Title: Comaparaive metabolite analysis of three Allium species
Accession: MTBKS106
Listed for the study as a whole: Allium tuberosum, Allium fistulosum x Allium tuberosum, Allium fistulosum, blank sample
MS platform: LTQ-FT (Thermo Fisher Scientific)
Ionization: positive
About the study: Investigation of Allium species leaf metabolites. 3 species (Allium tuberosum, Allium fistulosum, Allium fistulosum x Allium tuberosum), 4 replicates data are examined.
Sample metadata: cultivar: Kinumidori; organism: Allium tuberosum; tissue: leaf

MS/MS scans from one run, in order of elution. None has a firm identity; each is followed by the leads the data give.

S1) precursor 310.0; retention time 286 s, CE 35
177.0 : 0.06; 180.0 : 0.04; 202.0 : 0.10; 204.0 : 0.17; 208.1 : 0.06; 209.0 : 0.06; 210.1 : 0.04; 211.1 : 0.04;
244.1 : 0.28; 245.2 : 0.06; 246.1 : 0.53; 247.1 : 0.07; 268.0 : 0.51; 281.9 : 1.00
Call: Reads as inorganic or metal-containing ion. A better scan would help confirm this.

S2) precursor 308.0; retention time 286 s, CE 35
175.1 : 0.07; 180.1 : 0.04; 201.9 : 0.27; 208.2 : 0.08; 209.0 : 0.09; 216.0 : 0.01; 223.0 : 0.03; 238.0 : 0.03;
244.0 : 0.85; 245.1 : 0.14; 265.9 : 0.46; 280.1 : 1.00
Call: Reads as inorganic or metal-containing ion. A better scan would help confirm this.

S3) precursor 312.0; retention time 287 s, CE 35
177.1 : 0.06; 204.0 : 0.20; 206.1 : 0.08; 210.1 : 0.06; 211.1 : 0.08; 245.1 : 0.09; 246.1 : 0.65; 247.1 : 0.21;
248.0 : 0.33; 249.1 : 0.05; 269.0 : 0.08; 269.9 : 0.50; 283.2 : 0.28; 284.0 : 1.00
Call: Reads as inorganic or metal-containing ion. A better scan would help confirm this.

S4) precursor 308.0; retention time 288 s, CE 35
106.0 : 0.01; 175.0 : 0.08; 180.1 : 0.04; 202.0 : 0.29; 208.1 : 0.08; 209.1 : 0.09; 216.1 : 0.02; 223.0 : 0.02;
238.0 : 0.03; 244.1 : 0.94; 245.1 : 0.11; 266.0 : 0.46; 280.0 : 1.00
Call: Reads as inorganic or metal-containing ion. A better scan would help confirm this.

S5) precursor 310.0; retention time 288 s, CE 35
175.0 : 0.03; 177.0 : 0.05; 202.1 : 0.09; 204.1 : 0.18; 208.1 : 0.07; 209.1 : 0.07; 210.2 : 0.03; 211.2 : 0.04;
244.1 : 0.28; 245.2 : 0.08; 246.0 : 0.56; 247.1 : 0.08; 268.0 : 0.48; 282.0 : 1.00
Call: Reads as inorganic or metal-containing ion. A better scan would help confirm this.

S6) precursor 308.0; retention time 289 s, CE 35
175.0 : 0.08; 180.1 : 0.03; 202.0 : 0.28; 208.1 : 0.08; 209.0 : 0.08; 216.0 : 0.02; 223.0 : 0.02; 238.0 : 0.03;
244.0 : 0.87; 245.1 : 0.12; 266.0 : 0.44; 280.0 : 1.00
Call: Reads as inorganic or metal-containing ion. A better scan would help confirm this.

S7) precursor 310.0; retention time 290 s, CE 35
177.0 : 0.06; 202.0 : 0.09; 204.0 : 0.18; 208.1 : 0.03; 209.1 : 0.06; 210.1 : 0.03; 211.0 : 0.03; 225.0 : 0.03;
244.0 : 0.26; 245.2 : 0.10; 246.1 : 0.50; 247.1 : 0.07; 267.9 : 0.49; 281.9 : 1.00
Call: Reads as inorganic or metal-containing ion. A better scan would help confirm this.

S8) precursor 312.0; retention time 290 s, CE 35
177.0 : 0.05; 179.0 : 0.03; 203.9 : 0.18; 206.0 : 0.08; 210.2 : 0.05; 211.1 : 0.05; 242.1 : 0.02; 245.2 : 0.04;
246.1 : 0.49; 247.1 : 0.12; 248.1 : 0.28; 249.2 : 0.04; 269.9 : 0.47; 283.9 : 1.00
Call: Reads as inorganic or metal-containing ion. A better scan would help confirm this.

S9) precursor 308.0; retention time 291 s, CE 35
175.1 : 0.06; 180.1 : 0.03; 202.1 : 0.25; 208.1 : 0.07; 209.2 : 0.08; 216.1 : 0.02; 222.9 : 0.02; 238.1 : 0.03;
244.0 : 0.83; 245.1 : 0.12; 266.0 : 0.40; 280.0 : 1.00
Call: Reads as inorganic or metal-containing ion. A better scan would help confirm this.

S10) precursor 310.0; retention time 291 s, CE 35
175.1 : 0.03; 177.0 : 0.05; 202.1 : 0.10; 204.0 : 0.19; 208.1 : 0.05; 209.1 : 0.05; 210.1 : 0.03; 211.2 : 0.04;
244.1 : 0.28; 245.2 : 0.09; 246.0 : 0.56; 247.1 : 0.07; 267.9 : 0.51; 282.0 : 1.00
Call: Reads as inorganic or metal-containing ion. A better scan would help confirm this.

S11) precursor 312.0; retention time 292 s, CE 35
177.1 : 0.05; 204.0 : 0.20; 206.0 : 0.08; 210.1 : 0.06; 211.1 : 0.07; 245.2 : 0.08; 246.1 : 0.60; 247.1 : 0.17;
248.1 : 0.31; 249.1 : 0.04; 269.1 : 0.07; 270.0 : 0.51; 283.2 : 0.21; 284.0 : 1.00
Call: Reads as inorganic or metal-containing ion. A better scan would help confirm this.

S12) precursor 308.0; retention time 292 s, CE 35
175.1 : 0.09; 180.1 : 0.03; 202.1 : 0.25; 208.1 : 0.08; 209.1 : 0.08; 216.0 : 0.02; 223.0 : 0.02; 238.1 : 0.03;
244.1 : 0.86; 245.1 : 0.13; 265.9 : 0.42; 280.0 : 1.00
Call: Reads as inorganic or metal-containing ion. A better scan would help confirm this.

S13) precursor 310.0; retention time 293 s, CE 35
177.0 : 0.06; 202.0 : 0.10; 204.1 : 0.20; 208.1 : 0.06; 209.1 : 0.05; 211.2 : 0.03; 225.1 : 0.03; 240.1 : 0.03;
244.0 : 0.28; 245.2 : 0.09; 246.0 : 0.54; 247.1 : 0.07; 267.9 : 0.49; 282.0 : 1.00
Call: Reads as inorganic or metal-containing ion. A better scan would help confirm this.

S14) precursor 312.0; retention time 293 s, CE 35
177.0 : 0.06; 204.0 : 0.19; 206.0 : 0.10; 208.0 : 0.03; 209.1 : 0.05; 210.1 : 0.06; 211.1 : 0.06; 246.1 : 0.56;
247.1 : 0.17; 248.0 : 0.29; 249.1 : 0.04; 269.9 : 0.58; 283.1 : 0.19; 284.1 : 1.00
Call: Reads as inorganic or metal-containing ion. A better scan would help confirm this.

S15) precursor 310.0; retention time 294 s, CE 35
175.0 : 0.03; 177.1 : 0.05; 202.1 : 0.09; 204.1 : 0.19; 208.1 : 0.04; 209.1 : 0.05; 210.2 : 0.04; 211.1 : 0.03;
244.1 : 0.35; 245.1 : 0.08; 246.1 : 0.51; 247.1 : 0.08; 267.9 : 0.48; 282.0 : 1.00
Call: Reads as inorganic or metal-containing ion. A better scan would help confirm this.

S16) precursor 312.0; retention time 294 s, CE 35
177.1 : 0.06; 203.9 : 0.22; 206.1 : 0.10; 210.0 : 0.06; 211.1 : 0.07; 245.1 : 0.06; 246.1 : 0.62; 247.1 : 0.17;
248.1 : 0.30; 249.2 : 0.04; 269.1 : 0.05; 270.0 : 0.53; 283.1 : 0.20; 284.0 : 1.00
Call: Reads as inorganic or metal-containing ion. A better scan would help confirm this.

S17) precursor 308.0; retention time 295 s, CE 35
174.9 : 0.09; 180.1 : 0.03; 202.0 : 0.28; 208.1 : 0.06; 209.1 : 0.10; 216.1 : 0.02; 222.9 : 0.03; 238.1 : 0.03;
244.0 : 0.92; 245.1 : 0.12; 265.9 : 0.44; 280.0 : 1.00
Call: Reads as inorganic or metal-containing ion. A better scan would help confirm this.

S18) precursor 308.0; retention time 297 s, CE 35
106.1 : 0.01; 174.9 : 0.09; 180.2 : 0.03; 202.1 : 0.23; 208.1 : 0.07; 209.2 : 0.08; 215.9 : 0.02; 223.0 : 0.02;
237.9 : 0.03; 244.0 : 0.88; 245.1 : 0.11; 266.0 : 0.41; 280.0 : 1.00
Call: Reads as inorganic or metal-containing ion. A better scan would help confirm this.

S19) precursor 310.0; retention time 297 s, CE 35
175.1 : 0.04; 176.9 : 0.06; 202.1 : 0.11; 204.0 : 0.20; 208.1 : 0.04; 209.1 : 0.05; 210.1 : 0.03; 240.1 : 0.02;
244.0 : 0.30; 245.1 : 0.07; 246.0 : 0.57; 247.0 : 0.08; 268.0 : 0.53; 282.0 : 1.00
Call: Reads as inorganic or metal-containing ion. A better scan would help confirm this.

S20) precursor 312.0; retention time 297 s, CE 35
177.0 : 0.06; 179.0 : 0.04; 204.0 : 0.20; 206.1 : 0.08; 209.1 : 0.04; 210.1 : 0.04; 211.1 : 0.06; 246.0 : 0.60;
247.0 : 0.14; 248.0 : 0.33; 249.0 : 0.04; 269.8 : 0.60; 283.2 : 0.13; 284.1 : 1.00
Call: Reads as inorganic or metal-containing ion. A better scan would help confirm this.

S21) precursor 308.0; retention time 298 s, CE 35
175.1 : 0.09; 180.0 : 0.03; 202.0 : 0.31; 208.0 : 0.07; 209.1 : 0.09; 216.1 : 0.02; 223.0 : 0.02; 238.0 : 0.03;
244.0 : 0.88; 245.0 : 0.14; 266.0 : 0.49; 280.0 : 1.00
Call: Reads as inorganic or metal-containing ion. A better scan would help confirm this.

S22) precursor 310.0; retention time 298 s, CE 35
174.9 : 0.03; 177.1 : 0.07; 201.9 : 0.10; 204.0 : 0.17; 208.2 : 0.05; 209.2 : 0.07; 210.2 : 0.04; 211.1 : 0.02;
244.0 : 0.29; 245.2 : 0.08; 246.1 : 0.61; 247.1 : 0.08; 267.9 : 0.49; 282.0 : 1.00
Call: Reads as inorganic or metal-containing ion. A better scan would help confirm this.

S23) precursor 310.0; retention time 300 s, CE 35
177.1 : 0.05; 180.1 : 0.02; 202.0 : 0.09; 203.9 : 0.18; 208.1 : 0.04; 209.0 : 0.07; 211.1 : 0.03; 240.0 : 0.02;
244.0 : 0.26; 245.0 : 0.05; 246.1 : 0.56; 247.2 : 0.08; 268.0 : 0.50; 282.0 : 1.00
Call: Reads as inorganic or metal-containing ion. A better scan would help confirm this.

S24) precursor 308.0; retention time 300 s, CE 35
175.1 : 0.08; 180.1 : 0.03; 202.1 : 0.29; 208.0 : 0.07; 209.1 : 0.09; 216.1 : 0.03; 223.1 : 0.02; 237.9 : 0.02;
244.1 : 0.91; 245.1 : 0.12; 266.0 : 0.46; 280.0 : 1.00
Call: Reads as inorganic or metal-containing ion. A better scan would help confirm this.

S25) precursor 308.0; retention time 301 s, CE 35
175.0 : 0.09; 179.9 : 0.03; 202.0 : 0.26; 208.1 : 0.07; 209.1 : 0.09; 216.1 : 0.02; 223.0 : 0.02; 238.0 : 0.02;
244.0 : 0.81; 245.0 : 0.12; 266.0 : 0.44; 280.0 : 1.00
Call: Reads as inorganic or metal-containing ion. A better scan would help confirm this.

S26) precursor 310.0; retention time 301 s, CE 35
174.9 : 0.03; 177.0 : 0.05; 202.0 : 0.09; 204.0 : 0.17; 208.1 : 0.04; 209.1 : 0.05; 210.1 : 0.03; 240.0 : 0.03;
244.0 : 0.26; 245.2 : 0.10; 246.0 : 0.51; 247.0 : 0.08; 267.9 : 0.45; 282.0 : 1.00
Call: Reads as inorganic or metal-containing ion. A better scan would help confirm this.

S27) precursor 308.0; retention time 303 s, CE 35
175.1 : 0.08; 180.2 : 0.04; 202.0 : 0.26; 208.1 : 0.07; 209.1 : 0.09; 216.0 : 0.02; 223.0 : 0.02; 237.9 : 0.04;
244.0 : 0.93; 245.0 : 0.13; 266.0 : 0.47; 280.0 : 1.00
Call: Reads as inorganic or metal-containing ion. A better scan would help confirm this.

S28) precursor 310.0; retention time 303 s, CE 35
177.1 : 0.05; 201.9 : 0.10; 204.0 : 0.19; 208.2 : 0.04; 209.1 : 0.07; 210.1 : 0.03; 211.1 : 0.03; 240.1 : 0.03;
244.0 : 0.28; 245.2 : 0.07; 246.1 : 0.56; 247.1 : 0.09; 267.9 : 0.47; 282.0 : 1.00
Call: Reads as inorganic or metal-containing ion. A better scan would help confirm this.

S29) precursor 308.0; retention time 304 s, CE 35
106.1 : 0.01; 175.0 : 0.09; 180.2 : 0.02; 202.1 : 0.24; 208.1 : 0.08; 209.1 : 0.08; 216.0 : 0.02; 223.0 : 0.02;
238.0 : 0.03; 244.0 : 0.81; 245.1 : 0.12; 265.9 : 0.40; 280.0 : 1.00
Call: Reads as inorganic or metal-containing ion. A better scan would help confirm this.
